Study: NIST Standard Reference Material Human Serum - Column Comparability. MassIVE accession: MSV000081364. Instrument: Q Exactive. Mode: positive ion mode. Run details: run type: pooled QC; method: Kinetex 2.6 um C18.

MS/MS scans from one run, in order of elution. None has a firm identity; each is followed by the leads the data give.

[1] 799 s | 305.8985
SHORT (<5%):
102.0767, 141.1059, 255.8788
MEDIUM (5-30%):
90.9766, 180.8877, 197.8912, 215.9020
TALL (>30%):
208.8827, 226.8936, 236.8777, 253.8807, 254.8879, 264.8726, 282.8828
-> Likely inorganic or metal-containing ion.

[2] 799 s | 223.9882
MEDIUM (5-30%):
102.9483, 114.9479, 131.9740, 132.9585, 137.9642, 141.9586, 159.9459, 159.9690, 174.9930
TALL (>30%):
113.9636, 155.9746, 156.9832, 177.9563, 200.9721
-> Likely inorganic or metal-containing ion.

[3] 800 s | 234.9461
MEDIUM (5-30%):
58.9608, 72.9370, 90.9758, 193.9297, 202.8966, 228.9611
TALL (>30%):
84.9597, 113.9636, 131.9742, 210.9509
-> Likely inorganic or metal-containing ion.

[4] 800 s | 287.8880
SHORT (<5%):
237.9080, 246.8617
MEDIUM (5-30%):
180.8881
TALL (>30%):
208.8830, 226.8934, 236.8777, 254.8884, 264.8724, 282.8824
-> Likely inorganic or metal-containing ion.

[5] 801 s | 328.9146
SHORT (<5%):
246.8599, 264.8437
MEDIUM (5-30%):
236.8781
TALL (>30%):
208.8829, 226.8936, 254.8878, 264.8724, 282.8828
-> Likely inorganic or metal-containing ion.

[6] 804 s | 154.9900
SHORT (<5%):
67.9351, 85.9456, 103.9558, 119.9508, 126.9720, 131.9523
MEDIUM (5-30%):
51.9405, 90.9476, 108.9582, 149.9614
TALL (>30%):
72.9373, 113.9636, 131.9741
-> Likely inorganic or metal-containing ion.

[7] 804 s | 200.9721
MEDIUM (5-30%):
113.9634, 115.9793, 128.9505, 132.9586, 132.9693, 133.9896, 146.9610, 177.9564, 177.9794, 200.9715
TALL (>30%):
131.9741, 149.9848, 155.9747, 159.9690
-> Likely iron adduct ion: FeC5H7NO4+.

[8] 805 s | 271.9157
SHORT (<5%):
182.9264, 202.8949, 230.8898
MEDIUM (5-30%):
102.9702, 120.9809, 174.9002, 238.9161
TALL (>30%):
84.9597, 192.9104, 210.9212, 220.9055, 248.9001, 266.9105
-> Likely inorganic or metal-containing ion.

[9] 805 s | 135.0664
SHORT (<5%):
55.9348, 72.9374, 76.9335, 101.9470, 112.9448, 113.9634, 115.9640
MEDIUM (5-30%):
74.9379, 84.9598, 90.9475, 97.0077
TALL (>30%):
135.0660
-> Best ion formula, uncertain: C6H7N4+.

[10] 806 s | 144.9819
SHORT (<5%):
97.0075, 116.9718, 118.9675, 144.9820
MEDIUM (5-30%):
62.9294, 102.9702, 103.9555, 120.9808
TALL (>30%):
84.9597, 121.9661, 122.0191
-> Likely inorganic or metal-containing ion.

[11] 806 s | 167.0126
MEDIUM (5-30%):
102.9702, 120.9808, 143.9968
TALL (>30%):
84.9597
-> Likely inorganic or metal-containing ion.

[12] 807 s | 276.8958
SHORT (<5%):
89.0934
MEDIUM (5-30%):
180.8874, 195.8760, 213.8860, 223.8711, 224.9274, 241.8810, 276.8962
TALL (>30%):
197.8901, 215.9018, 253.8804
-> Likely inorganic or metal-containing ion.

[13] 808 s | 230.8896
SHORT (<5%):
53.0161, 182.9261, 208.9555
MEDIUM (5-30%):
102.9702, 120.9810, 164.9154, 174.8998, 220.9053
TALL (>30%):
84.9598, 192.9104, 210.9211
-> Likely inorganic or metal-containing ion.

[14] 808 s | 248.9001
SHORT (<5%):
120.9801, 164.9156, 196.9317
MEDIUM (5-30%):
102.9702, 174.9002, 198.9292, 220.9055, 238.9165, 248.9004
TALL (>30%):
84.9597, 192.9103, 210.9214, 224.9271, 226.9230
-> Likely inorganic or metal-containing ion.

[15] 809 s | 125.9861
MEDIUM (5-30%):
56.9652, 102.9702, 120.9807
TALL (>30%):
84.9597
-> Likely calcium adduct ion: CaC3H4NO2+.
